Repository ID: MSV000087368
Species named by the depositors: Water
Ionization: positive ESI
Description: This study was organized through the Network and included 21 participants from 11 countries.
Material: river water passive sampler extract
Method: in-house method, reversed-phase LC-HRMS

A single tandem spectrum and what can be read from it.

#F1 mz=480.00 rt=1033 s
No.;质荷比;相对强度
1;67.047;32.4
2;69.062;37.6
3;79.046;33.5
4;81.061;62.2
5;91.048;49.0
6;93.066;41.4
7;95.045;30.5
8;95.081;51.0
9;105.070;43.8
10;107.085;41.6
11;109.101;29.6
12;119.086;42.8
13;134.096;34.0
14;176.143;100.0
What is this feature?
Low-mass fragments fit 134.096 C9H12N+, 119.086 C9H11+, 109.101 C8H13+, 107.085 C8H11+, 105.070 C8H9+. No confident formula. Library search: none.
